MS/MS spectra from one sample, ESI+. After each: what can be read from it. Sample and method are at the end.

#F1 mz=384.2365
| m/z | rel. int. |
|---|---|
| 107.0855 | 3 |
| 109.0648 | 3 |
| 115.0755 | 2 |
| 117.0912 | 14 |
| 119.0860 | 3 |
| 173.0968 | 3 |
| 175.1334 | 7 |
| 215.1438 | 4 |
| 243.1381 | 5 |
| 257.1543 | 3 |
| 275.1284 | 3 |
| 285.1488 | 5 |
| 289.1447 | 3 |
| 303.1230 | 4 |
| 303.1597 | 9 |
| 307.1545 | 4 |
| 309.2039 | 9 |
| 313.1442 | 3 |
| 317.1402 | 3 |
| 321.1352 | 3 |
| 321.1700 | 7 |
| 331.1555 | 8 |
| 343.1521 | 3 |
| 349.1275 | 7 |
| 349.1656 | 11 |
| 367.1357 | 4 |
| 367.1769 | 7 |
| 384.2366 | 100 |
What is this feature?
Losses from the precursor: C2H5NO2 to 309.2039. Ion formula C18H35NNaO6+; adduct and structure open. This ion alone may not settle the call. tR 371 s.

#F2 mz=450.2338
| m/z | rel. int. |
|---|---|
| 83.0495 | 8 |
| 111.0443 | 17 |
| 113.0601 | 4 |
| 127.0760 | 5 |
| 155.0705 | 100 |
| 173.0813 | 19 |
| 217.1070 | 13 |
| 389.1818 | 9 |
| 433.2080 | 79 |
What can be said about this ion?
Losses from the precursor: NH3 to 433.2080. Peaks explained: 433.2080 C20H33O10+, 173.0813 C8H13O4+, 155.0705 C8H11O3+. [M+NH4]+ of C20H32O10; best candidate, uncertain: 1,4,7,14,17,20-hexaoxacyclohexacosane-8,13,21,26-tetrone, O=C1CCCCC(=O)OCCOCCOC(=O)CCCCC(=O)OCCOCCO1. Likely class: Carboxylic acids and derivatives. Confidence 0.59. tR 450 s.
Ranked candidates for C20H32O10 [M+NH4]+: 1,4,7,14,17,20-hexaoxacyclohexacosane-8,13,21,26-tetrone, O=C1CCCCC(=O)OCCOCCOC(=O)CCCCC(=O)OCCOCCO1 0.59 | none of these 0.41

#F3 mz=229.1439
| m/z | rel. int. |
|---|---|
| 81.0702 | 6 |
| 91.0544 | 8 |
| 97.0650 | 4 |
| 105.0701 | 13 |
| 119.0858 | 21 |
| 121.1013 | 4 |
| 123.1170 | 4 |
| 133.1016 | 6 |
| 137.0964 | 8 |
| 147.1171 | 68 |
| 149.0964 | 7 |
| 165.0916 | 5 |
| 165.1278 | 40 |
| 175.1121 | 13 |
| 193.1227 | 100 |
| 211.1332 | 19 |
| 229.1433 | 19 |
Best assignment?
Losses from the precursor: H2O to 211.1332, 2 H2O to 193.1227, 3 H2O to 175.1121, CH2O2 + H2O to 165.1278. Fragments: 193.1227 C12H17O2+, 165.1278 C11H17O+, 147.1171 C11H15+, 119.0858 C9H11+. Tentatively the lipid FA 12:2;O2 (C12H20O4, [M+H]+). Confidence 0.64. tR 386 s.

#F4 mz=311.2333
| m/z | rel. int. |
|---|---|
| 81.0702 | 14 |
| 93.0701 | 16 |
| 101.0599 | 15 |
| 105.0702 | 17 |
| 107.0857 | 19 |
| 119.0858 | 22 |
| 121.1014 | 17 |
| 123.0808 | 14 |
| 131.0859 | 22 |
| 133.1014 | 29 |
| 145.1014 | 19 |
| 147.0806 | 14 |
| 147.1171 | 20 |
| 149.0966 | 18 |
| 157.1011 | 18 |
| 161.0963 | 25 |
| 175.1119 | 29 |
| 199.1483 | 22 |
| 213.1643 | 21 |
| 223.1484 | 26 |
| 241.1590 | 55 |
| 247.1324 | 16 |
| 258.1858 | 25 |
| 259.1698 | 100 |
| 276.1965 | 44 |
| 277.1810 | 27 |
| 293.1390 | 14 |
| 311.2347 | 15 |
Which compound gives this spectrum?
Losses from the precursor: H2O + NH3 to 276.1965. Best ion formula, uncertain: C17H31N2O3+. A better scan would help confirm this. Confidence 0.76. tR 380 s.

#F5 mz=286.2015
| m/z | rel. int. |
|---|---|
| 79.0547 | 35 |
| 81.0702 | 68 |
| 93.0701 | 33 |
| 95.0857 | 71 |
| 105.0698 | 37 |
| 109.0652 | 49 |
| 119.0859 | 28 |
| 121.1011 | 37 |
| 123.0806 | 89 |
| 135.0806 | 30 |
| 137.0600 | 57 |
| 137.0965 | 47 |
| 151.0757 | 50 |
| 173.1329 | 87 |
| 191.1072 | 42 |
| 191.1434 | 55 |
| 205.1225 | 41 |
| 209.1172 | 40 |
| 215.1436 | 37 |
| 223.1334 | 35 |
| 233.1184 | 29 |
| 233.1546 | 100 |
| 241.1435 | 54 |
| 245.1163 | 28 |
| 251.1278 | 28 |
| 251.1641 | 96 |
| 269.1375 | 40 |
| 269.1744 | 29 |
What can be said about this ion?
Losses from the precursor: NH3 to 269.1744, H2O + NH3 to 251.1641, C2H7N to 241.1435. Ion formula C15H28NO4+; adduct and structure open. A better scan would help confirm this. Confidence 0.98. tR 405 s.

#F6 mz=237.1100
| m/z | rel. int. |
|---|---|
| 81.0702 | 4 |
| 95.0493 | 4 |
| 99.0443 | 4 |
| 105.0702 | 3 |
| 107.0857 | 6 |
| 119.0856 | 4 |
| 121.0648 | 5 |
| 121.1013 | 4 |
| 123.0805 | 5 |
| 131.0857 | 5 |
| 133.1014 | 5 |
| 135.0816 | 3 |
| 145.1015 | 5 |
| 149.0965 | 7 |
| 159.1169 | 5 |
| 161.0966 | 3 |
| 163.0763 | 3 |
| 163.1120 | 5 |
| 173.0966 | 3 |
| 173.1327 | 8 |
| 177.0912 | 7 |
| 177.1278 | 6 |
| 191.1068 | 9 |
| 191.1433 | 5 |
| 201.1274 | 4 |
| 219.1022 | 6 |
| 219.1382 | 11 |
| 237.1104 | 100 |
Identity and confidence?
Best ion formula, uncertain: C11H18NaO4+. Confidence 0.55. tR 364 s.

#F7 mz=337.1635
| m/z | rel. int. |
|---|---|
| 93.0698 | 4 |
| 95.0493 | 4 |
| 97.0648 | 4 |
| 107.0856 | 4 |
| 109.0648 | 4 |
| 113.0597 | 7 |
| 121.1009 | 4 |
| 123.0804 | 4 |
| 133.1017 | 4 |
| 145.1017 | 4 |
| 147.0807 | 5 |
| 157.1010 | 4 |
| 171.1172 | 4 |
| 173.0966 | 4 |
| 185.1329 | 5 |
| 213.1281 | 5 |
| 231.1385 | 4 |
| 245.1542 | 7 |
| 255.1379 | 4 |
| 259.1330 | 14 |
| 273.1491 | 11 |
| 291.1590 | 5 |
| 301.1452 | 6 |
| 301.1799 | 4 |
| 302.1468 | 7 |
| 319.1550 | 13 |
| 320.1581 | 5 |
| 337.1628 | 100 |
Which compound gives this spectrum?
Losses from the precursor: CH2O2 to 291.1590, C6H12O6 to 157.1010. Low-mass fragments fit 171.1172 C13H15+, 113.0597 C6H9O2+, 109.0648 C7H9O+. No formula scored well. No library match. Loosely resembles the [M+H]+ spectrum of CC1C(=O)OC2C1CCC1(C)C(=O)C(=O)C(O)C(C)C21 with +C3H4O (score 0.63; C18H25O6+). tR 418 s.

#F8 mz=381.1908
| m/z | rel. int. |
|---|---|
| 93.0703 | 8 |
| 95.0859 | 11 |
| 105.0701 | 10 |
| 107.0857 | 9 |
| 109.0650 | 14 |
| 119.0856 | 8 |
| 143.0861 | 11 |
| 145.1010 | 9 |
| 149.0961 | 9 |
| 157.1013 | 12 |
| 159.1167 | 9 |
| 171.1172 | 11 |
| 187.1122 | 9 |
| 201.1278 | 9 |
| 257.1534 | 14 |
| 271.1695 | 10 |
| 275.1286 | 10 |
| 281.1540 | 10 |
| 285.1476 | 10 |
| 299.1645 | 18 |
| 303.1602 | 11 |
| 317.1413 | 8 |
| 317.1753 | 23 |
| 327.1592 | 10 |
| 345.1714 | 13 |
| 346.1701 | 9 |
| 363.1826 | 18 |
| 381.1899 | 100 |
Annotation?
Losses from the precursor: 3 H2O to 327.1592, CH2O2 + H2O to 317.1753, C6H12O6 to 201.1278. Fragment formulas: 317.1753 C19H25O4+, 299.1645 C19H23O3+, 257.1534 C17H21O2+, 157.1013 C12H13+, 109.0650 C7H9O+, 95.0859 C7H11+. Likely formula C20H28O7 ([M+H]+, ion C20H29O7+). Confidence 0.84. tR 395 s.

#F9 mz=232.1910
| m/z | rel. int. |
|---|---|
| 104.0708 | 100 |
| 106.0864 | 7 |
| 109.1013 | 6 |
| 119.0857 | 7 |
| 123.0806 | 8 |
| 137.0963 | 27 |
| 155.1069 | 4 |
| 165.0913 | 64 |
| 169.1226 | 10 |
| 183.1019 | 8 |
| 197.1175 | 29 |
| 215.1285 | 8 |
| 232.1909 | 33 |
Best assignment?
Assigned ions: 137.0963 C9H13O+, 104.0708 C4H10NO2+. Best ion formula, uncertain: C12H26NO3+. Confidence 0.58. tR 390 s.

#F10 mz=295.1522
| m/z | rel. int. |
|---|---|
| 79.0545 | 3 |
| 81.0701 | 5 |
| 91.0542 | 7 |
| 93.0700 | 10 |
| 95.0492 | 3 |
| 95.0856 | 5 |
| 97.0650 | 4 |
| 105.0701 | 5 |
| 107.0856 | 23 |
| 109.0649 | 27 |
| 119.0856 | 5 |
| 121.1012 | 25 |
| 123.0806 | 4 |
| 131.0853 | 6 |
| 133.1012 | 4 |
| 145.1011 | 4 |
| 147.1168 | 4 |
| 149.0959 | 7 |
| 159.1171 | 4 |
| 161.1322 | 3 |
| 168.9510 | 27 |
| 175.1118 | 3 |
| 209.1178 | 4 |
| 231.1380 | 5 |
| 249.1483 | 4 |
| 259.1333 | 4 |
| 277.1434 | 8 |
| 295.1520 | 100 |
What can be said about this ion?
Best ion formula, uncertain: C14H24NaO5+. This ion alone may not settle the call. Confidence 0.69. tR 404 s.

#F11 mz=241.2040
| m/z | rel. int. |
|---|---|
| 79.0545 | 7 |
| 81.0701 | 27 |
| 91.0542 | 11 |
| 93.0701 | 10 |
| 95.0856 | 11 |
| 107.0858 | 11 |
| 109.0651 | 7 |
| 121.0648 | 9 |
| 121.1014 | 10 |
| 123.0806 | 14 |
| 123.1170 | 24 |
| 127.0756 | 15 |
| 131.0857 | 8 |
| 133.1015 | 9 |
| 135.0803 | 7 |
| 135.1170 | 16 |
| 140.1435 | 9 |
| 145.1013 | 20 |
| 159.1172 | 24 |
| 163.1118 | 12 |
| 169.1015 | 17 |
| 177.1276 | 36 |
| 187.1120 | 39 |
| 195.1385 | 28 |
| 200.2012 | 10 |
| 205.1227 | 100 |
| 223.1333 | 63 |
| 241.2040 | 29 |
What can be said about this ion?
Low-mass fragments fit 140.1435 C9H18N+. No formula scored well. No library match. tR 380 s.

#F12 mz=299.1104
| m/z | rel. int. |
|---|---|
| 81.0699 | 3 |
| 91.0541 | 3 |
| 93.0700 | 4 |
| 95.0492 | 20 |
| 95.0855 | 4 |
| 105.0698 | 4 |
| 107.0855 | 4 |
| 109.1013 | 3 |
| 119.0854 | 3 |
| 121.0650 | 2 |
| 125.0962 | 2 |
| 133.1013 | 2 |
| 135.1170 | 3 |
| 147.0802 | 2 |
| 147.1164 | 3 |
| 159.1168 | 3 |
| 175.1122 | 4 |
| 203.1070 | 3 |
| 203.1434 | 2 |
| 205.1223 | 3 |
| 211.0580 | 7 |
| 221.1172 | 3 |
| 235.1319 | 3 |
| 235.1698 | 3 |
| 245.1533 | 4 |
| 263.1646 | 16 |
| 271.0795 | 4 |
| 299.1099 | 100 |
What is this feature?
Losses from the precursor: C2H4 to 271.0795. Tentatively Triethyl citrate, CCOC(=O)CC(O)(CC(=O)OCC)C(=O)OCC or a related isomer (C12H20O7, [M+Na]+). This ion alone may not settle the call. Confidence 0.50. tR 416 s.

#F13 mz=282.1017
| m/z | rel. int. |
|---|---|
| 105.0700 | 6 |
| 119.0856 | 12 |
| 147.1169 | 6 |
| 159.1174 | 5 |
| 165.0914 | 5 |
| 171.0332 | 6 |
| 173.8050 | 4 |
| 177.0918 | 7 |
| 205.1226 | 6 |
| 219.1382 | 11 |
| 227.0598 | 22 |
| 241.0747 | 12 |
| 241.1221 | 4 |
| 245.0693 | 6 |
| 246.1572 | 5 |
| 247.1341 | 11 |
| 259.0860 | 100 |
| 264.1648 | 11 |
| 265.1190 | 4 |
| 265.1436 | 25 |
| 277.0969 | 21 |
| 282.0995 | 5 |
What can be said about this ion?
Likely metal adduct ion. Confidence 0.72. tR 427 s.

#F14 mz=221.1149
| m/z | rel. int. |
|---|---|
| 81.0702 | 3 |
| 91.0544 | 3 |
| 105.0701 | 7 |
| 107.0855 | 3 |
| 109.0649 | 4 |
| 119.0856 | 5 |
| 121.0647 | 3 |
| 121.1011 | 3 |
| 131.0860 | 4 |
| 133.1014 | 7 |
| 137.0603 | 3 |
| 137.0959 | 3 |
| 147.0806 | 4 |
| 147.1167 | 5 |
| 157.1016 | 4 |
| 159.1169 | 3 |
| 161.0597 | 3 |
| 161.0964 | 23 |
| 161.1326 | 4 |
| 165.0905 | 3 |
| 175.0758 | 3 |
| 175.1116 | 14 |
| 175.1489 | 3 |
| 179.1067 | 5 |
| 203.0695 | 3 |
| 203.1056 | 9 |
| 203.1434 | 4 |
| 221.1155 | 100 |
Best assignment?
Losses from the precursor: H2O to 203.1056. Likely formula C11H18O3 ([M+Na]+, ion C11H18NaO3+). A better scan would help confirm this. Confidence 0.77. tR 378 s.

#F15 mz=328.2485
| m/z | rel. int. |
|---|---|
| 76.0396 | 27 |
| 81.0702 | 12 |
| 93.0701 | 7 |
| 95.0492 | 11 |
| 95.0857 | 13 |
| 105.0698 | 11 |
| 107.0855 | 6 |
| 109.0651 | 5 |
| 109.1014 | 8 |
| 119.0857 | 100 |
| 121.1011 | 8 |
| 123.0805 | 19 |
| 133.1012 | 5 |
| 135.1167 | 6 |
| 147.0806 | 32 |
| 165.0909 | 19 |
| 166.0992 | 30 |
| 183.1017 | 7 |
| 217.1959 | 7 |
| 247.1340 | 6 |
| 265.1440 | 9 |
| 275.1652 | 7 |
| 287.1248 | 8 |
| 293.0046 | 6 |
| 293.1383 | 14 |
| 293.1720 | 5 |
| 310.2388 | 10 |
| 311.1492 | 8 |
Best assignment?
Fragments: 147.0806 C10H11O+, 119.0857 C9H11+, 76.0396 C2H6NO2+. Likely formula C18H33NO4 ([M+H]+, ion C18H34NO4+). Likely class: Carboxylic acids and derivatives. Confidence 0.97. tR 411 s.

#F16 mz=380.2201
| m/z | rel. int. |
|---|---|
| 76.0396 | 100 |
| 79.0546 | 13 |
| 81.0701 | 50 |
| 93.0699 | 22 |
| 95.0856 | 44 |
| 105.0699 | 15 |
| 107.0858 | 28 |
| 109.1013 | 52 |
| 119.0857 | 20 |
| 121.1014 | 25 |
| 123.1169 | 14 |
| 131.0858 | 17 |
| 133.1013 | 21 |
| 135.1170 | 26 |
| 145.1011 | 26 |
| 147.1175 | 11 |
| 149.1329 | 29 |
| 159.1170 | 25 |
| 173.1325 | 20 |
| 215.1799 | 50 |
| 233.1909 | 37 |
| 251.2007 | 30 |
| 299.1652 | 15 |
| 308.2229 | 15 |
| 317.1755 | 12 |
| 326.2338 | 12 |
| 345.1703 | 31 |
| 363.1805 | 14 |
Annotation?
Low-mass fragments fit 109.1013 C8H13+, 81.0701 C6H9+, 76.0396 C2H6NO2+. Ranked ion formulas (unconfirmed): C17H35NO6P+ (97% of fragment height). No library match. tR 422 s.

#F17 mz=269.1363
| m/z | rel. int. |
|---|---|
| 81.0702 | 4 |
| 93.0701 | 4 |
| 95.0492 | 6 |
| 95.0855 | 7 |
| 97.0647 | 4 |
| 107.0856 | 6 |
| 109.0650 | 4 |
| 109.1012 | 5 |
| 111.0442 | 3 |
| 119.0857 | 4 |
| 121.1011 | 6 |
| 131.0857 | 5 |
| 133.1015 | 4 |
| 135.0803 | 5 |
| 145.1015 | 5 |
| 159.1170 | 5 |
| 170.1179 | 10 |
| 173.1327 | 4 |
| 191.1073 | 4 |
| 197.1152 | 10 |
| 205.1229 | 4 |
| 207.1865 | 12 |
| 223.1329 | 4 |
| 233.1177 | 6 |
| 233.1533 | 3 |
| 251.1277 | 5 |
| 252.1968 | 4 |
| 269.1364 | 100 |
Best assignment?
Best ion formula, uncertain: C12H22NaO5+. This ion alone may not settle the call. Confidence 0.71. tR 380 s.

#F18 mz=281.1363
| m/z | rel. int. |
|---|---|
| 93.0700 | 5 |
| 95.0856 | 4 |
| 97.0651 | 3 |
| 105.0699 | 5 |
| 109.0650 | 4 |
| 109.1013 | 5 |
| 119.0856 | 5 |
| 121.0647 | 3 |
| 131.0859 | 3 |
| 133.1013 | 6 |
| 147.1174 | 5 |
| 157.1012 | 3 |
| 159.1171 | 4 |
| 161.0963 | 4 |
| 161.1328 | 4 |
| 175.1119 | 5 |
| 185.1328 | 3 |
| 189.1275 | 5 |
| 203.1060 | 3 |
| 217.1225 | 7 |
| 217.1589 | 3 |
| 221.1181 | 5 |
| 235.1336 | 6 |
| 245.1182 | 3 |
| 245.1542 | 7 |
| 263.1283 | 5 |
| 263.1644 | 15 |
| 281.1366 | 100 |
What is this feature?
Ion formula C13H22NaO5+; adduct and structure open. This ion alone may not settle the call. Confidence 0.98. tR 405 s.

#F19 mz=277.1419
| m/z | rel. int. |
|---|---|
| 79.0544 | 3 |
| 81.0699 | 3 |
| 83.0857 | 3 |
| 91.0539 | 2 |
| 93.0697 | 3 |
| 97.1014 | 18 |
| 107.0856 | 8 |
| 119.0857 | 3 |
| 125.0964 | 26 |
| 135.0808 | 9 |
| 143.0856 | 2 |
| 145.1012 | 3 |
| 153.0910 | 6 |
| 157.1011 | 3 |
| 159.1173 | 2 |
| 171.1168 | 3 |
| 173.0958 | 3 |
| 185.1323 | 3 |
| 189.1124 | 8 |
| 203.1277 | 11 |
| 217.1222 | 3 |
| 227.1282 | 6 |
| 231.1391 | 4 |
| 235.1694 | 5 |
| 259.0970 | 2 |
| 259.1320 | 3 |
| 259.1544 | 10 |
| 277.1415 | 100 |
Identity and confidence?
Losses from the precursor: H2O to 259.1320. Best ion formula, uncertain: C14H22NaO4+. This ion alone may not settle the call. Confidence 0.81. tR 389 s.

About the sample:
Source given for the study: environmental samples
Mass spectrometer: Q Exactive
Sample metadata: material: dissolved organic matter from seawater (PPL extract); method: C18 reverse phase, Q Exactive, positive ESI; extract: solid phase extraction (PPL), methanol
Project: Lab ETNP 2017 and 2018
